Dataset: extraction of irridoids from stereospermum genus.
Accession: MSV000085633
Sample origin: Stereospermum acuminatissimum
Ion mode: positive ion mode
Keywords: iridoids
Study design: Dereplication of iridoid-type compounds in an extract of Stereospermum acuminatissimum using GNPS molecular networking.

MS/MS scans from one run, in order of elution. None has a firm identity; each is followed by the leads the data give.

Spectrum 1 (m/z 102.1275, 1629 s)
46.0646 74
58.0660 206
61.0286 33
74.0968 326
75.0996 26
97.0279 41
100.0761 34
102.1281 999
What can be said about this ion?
[M+H]+ of C6H15N; best candidate, uncertain: Triethylamine, CCN(CC)CC. Likely class: Organonitrogen compounds. This scan alone may not settle the call.
Structure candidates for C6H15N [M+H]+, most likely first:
Triethylamine, CCN(CC)CC: 63%
not listed: 37%
Peak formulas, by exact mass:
46.0646 C2H8N+ (C4H8 lost)
58.0660 C3H8N+ (C3H8 lost)
74.0968 C4H12N+ (C2H4 lost)
102.1281 C6H16N+ precursor

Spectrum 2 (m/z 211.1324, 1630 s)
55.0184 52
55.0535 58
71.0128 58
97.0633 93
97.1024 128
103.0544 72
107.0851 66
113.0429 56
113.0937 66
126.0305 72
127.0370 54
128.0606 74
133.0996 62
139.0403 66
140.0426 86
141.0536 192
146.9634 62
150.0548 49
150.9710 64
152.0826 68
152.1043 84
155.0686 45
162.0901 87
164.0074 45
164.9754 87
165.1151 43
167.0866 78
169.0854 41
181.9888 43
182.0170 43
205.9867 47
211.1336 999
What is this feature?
Best ion formula, uncertain: C12H19O3+.

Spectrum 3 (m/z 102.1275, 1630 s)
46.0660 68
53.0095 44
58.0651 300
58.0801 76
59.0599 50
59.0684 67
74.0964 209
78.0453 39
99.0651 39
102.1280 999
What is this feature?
[M+H]+ of C6H15N; best candidate, uncertain: Triethylamine, CCN(CC)CC. Likely class: Organonitrogen compounds. This scan alone may not settle the call.
Structure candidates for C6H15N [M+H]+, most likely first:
Triethylamine, CCN(CC)CC: 63%
not listed: 37%
Peak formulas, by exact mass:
46.0660 C2H8N+ (C4H8 lost)
58.0651 C3H8N+ (C3H8 lost)
74.0964 C4H12N+ (C2H4 lost)
102.1280 C6H16N+ precursor

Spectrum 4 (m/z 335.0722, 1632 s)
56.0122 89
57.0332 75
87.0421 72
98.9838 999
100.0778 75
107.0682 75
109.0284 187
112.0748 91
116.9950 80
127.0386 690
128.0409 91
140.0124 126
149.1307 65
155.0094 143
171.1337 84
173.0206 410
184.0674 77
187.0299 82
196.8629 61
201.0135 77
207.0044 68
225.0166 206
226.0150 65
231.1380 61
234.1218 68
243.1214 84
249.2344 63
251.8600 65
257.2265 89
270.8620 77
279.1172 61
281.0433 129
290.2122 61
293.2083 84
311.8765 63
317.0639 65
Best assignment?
Ion C9H20O11P+, likely [M+H]+ of C9H19O11P; structure open.
Structure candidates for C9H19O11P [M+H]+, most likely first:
Glycerylphosphoinositol, O=P(O)(OCC(O)CO)OC1C(O)C(O)C(O)C(O)C1O: 13%
O=P(O)(O)OCC(O)COC1C(CO)OC(O)C(O)C1O: 11%
O=P(O)(O)OCC(CO)OC1OC(CO)C(O)C(O)C1O: 4%
not listed: 72%
Peak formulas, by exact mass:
57.0332 C3H5O+
98.9838 H4O4P+
109.0284 C6H5O2+
127.0386 C6H7O3+
173.0206 C3H10O6P+
207.0044 C6H8O6P+
225.0166 C6H10O7P+
317.0639 C9H18O10P+ (H2O lost)

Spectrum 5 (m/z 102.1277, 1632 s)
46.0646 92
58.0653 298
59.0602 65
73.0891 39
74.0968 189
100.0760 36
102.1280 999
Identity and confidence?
Tentatively Triethylamine, CCN(CC)CC or a related isomer (C6H15N, [M+H]+). Likely class: Organonitrogen compounds.
Structure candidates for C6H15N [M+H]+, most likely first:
Triethylamine, CCN(CC)CC: 49%
not listed: 51%
Peak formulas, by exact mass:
46.0646 C2H8N+ (C4H8 lost)
58.0653 C3H8N+ (C3H8 lost)
74.0968 C4H12N+ (C2H4 lost)
102.1280 C6H16N+ precursor

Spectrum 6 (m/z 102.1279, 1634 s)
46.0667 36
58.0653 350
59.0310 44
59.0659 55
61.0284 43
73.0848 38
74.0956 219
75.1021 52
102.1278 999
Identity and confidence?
Likely Triethylamine, CCN(CC)CC (C6H15N, [M+H]+).
Structure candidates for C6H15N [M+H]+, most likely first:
Triethylamine, CCN(CC)CC: 72%
not listed: 28%
Peak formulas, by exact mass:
58.0653 C3H8N+ (C3H8 lost)
74.0956 C4H12N+ (C2H4 lost)
102.1278 C6H16N+ precursor

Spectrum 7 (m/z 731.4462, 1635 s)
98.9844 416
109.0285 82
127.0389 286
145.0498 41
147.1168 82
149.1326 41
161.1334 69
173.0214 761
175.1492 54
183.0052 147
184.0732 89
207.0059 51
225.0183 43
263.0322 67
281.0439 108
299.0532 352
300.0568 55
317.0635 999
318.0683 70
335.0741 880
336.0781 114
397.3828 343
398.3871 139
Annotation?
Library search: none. Formula candidates: C43H64NaO8+ (score 0.16, explains 94%). Small ions: 147.1168 C11H15+, 127.0389 C6H7O3+, 109.0285 C6H5O2+.

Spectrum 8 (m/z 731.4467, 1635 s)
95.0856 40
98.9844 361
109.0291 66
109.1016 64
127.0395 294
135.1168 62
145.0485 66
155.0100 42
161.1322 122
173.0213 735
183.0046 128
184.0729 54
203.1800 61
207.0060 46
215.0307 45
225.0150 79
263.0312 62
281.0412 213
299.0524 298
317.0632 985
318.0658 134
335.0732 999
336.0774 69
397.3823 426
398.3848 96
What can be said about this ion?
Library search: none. No formula scored well. Small ions: 161.1322 C12H17+, 135.1168 C10H15+, 127.0395 C6H7O3+, 109.1016 C8H13+.

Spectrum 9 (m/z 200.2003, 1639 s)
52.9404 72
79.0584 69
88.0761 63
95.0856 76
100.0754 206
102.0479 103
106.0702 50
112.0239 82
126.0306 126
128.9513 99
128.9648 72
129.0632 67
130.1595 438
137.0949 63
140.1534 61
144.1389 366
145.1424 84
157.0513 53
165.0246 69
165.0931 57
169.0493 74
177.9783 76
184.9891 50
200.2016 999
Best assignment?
Ion C12H26NO+, likely [M+H]+ of C12H25NO; structure open.

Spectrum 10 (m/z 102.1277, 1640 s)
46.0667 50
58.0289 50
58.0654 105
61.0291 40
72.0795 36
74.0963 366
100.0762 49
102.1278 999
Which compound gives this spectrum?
[M+H]+ of C6H15N; best candidate, uncertain: Triethylamine, CCN(CC)CC. This scan alone may not settle the call.
Structure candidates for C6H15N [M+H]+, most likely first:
Triethylamine, CCN(CC)CC: 61%
not listed: 39%
Peak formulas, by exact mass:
58.0654 C3H8N+ (C3H8 lost)
74.0963 C4H12N+ (C2H4 lost)
102.1278 C6H16N+ precursor

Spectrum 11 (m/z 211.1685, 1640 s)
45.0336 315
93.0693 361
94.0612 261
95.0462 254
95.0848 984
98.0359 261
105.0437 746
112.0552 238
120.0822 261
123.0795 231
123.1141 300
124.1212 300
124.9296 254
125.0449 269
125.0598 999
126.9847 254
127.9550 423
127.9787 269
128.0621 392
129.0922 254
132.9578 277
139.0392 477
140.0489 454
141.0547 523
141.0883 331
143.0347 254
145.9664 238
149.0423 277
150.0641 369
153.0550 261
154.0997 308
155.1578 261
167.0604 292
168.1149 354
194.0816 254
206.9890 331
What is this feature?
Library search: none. No formula scored well. Small ions: 125.0598 C7H9O2+, 93.0693 C7H9+, 45.0336 C2H5O+.

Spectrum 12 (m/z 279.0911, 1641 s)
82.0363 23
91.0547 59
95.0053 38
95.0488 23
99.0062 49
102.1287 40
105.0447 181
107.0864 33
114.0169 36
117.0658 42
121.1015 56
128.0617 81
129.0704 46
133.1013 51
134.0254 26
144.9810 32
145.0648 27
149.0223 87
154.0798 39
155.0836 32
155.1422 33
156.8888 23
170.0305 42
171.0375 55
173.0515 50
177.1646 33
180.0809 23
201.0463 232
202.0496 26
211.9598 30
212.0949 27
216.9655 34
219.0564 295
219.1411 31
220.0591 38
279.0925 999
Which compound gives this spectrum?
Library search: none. No formula scored well. Small ions: 133.1013 C10H13+, 129.0704 C10H9+, 121.1015 C9H13+, 105.0447 C6H5N2+, 95.0488 C6H7O+, 91.0547 C7H7+. Commonly read as 91.0547 (benzyl or tropylium), though other structures fit.

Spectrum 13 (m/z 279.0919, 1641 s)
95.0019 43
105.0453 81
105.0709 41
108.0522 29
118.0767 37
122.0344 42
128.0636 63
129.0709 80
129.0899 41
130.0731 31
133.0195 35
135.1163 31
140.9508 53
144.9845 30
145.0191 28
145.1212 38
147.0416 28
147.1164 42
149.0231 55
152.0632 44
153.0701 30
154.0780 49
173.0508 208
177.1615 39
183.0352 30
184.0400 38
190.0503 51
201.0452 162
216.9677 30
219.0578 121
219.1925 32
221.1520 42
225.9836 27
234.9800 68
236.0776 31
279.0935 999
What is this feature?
[M+H]+ of C18H15OP; best candidate, uncertain: Triphenylphosphine oxide, O=P(c1ccccc1)(c1ccccc1)c1ccccc1.

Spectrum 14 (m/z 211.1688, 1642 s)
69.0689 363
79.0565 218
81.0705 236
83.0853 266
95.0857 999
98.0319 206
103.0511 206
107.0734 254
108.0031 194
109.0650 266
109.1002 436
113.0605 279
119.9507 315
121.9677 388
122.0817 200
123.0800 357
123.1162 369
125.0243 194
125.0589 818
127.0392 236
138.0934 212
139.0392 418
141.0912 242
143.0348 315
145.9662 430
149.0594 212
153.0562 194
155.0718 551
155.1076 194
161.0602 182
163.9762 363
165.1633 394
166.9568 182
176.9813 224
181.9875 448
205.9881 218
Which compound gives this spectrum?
The ion is C13H23O2+.

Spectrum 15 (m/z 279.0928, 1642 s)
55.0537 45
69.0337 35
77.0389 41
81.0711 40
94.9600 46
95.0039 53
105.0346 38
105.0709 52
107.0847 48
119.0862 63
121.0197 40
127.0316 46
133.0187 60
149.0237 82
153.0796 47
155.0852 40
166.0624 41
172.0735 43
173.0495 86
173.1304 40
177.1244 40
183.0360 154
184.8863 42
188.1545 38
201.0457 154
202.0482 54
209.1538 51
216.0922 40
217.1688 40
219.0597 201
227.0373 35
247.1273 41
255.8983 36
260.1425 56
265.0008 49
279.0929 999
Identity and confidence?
Best ion formula, uncertain: C18H16OP+.

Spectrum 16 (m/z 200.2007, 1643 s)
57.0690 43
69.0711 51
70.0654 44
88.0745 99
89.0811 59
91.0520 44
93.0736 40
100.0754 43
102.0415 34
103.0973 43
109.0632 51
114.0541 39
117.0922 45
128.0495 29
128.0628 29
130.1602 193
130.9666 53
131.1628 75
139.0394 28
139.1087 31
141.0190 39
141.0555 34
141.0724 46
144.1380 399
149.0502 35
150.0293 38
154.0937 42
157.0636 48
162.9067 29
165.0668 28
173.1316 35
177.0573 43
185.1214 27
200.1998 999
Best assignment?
Best ion formula, uncertain: C12H26NO+.
